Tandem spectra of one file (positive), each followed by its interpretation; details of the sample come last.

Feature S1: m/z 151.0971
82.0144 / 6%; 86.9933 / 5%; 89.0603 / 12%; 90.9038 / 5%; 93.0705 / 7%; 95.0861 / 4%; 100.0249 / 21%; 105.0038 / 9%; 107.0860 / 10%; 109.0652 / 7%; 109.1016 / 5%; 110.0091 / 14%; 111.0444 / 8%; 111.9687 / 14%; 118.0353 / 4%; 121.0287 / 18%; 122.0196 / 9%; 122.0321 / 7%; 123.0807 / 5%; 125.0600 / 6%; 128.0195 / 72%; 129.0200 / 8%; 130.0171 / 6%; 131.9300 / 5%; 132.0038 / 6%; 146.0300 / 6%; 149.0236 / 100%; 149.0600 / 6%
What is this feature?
Ion C6H15O4+, likely [M+H]+ of C6H14O4; structure open. Some main peaks are unassigned, so the spectrum may be mixed. tR 1.4 min.

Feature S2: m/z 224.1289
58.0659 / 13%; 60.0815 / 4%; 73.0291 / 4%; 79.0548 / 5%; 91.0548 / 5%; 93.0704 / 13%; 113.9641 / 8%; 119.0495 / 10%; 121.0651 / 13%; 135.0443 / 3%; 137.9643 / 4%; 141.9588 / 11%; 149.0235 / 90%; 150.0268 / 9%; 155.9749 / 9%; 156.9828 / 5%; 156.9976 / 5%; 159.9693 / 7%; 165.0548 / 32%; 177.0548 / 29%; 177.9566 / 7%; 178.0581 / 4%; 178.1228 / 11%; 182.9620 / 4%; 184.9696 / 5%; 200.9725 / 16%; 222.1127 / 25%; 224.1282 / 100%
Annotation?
Ion formula probably C12H18NO3+. This spectrum alone may not be enough to confirm it. tR 1.4 min.

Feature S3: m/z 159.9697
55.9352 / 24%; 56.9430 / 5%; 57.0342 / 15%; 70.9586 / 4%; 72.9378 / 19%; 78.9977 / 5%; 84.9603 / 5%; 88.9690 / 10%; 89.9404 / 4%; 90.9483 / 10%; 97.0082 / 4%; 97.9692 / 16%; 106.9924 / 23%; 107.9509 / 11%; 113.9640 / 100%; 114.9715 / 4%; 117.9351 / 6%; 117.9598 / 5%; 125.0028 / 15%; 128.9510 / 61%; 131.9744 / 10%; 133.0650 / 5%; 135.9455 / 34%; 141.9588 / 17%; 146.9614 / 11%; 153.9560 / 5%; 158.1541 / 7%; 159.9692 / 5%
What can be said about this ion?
Reads as inorganic or metal-containing ion. tR 1.4 min.

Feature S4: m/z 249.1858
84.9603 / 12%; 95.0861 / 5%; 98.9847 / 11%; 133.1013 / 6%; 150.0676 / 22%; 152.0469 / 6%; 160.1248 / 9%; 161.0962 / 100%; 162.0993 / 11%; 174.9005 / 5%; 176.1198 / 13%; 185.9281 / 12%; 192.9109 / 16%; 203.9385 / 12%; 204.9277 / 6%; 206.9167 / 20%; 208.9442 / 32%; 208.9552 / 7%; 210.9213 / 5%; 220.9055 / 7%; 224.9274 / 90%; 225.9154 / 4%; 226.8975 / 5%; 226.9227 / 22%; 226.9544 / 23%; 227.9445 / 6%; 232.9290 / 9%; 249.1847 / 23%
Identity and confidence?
Ion formula probably C16H25O2+. Some main peaks are unassigned, so the spectrum may be mixed. tR 1.4 min.

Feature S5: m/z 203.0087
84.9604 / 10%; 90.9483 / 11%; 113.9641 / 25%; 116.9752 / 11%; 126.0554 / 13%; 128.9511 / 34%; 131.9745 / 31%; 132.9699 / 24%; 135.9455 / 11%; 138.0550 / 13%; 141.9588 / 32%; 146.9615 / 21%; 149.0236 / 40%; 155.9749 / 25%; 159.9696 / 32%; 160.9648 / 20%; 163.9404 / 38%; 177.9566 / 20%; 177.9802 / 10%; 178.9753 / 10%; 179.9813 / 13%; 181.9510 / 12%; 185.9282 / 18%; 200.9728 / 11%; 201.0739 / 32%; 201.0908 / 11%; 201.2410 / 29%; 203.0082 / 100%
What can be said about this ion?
Reads as inorganic or metal-containing ion. tR 1.4 min.

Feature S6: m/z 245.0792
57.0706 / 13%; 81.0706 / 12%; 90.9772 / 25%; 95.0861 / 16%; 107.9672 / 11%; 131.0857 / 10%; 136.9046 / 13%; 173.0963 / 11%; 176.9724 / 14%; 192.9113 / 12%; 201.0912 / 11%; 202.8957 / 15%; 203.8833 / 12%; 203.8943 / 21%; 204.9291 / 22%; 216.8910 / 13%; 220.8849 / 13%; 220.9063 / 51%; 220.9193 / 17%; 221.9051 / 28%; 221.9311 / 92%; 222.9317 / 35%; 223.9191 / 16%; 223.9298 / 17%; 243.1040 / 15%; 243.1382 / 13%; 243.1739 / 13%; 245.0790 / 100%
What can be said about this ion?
The ion is C12H14NaO4+. This ion alone may not settle the call. Some main peaks are unassigned, so the spectrum may be mixed. tR 1.5 min.

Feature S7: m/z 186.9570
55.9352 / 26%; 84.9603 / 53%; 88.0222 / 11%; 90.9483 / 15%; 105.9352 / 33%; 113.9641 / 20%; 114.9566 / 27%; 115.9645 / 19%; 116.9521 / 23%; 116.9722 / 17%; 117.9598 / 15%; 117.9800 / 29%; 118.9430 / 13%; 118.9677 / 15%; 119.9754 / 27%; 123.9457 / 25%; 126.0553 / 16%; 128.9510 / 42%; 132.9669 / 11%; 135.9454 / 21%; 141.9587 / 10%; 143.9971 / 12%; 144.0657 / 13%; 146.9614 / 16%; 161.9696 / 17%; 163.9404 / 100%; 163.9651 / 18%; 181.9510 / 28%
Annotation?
Reads as inorganic or metal-containing ion. tR 1.6 min.

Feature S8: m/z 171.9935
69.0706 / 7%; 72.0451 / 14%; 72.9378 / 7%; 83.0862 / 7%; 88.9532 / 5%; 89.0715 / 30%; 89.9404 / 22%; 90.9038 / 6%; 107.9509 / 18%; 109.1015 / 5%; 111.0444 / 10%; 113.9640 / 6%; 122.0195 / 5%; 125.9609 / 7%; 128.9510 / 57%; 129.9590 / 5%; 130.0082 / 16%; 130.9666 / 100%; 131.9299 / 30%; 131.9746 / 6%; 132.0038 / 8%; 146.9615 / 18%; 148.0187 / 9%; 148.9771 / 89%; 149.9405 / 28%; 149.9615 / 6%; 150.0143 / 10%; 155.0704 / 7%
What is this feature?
Reads as inorganic or metal-containing ion. This scan alone may not settle the call. tR 1.6 min.

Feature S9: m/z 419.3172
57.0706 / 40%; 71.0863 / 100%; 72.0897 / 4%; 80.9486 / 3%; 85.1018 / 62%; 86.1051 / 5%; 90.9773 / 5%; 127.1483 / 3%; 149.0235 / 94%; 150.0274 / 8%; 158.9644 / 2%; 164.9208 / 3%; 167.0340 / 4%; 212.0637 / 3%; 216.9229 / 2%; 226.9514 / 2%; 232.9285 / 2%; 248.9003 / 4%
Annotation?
Ion C26H43O4+, likely [M+H]+ of C26H42O4; structure open. tR 1.6 min.
Ranked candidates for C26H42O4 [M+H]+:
- 0.30 Diisononyl phthalate, CC(C)CCCCCCOC(=O)c1ccccc1C(=O)OCCCCCCC(C)C
- 0.05 Bis(3,5,5-trimethylhexyl) phthalate, CC(CCOC(=O)c1ccccc1C(=O)OCCC(C)CC(C)(C)C)CC(C)(C)C
- 0.03 bis(2,4-dimethylheptyl) benzene-1,2-dicarboxylate, CCCC(C)CC(C)COC(=O)c1ccccc1C(=O)OCC(C)CC(C)CCC
- 0.62 something else
Peaks:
- 167.0340 C8H7O4+
- 149.0235 C8H5O3+
- 85.1018 C6H13+
- 71.0863 C5H11+
- 57.0706 C4H9+

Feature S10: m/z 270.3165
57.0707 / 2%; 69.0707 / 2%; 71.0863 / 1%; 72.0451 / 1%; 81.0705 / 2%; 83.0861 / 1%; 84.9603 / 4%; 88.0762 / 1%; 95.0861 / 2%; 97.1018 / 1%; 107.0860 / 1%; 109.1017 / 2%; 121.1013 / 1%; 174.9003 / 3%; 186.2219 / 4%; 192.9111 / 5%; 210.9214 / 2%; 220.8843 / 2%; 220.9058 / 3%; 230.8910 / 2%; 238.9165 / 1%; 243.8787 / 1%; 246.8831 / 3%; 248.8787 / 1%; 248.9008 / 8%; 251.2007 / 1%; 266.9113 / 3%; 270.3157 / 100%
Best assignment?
Ion formula probably C18H40N+. tR 1.8 min.

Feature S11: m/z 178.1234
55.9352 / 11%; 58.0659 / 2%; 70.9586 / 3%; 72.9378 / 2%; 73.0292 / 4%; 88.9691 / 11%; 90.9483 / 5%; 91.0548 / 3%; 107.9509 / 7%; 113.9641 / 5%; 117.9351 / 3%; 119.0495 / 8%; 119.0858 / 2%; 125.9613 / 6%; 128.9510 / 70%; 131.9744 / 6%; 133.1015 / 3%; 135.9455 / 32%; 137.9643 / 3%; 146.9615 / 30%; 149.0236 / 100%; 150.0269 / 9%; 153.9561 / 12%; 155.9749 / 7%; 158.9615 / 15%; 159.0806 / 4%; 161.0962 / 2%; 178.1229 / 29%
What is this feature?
Ion formula probably C11H16NO+. This spectrum alone may not be enough to confirm it. Some main peaks are unassigned, so the spectrum may be mixed. tR 1.8 min.

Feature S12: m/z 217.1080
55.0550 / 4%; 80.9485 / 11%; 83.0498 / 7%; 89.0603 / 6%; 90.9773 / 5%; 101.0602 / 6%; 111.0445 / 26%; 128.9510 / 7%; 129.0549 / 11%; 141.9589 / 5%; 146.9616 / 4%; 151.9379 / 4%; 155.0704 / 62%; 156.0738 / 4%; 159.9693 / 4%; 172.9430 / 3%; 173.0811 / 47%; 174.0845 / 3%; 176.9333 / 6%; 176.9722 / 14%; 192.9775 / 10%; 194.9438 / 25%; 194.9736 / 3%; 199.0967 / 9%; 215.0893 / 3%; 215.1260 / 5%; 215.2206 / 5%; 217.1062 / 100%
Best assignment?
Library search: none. Ranked ion formulas (unconfirmed): C10H17O5+ (score 0.89, explains 50%). Top candidate: [M+H]+ of C10H16O5. Under C10H17O5+: fragment formulas: 199.0967 C10H15O4+, 173.0811 C8H13O4+, 155.0704 C8H11O3+, 129.0549 C6H9O3+, 111.0445 C6H7O2+, 101.0602 C5H9O2+, 89.0603 C4H9O2+, 83.0498 C5H7O+, 55.0550 C4H7+. Mass differences fit H2O to 199.0967. tR 1.8 min.

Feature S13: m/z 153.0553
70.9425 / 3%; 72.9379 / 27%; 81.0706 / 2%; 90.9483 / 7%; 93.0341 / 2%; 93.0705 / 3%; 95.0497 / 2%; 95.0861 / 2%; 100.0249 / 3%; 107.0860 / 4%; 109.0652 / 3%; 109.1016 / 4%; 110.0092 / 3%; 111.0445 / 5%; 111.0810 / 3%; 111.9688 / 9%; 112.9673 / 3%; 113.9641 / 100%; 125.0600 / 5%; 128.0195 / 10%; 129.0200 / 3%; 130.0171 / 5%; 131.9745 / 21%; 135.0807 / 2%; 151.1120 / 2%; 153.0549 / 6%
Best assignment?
Ion formula probably C8H9O3+. This ion alone may not settle the call. Some main peaks are unassigned, so the spectrum may be mixed. tR 1.9 min.

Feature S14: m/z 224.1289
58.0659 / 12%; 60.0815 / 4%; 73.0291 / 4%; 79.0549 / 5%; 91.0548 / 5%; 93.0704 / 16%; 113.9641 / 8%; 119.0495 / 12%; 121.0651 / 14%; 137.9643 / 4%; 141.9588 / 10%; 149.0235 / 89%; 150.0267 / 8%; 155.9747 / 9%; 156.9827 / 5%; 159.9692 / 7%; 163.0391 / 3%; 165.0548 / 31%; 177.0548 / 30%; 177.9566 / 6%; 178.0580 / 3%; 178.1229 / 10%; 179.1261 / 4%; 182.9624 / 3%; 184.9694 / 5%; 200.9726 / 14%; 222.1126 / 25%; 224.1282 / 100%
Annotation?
Ion formula probably C12H18NO3+. This spectrum alone may not be enough to confirm it. tR 1.9 min.

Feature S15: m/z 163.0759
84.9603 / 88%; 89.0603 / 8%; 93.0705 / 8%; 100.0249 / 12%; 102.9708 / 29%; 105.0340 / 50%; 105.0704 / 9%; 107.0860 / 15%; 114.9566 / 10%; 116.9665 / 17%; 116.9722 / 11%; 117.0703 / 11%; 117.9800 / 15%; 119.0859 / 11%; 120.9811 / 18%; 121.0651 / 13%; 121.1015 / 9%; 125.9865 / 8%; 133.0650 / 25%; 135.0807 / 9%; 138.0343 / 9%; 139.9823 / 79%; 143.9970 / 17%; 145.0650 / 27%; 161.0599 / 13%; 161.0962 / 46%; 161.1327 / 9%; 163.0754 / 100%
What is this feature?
Ion C10H11O2+, likely [M+H]+ of C10H10O2; structure open. tR 2.0 min.

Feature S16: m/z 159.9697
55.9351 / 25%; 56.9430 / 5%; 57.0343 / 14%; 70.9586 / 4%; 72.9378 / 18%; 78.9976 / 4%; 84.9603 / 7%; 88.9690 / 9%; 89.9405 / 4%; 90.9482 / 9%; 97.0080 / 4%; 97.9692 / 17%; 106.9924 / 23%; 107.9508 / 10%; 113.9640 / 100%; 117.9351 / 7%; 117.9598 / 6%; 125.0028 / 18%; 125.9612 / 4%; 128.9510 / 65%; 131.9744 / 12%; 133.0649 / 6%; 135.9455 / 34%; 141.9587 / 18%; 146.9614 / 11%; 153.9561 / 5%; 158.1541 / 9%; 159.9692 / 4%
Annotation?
Reads as inorganic or metal-containing ion. tR 2.0 min.

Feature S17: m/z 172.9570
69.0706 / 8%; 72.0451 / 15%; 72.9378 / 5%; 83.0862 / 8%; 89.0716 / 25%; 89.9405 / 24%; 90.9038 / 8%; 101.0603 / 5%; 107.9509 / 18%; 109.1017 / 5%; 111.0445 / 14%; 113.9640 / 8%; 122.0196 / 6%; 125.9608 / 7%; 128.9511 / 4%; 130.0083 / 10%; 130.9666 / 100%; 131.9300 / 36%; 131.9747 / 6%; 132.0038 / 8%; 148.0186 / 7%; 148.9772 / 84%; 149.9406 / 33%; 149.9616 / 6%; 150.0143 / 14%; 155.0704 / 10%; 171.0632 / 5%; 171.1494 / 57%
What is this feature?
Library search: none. No formula scored well. tR 2.0 min.

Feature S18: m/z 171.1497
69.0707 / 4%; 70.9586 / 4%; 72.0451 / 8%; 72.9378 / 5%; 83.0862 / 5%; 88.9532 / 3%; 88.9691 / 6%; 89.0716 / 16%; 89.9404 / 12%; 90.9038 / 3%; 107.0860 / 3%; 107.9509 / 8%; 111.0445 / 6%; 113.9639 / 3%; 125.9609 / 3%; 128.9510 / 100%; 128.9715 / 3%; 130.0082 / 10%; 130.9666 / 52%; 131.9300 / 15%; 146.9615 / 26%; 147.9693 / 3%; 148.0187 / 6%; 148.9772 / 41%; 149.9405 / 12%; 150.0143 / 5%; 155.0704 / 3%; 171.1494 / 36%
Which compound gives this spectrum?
Ion formula probably C9H19N2O+. This spectrum alone may not be enough to confirm it. Some main peaks are unassigned, so the spectrum may be mixed. tR 2.0 min.

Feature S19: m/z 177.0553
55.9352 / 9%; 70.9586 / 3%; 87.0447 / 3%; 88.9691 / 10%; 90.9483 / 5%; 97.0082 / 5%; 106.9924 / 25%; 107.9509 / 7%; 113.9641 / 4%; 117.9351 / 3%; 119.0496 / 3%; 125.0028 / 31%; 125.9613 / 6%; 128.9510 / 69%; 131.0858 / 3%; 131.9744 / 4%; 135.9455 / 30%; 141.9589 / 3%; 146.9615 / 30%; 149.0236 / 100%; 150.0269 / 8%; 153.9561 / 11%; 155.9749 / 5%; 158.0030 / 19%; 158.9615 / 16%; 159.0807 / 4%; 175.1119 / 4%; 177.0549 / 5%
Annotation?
Ion formula probably C10H9O3+. This scan alone may not settle the call. Some main peaks are unassigned, so the spectrum may be mixed. tR 2.0 min.

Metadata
Acquired on: Q Exactive HF-X
This injection: run type: blank; method: positive mode, MS2, Q Exactive HF-X
Dataset: DOM Interlab-LCMS 2021 - lab 18
MassIVE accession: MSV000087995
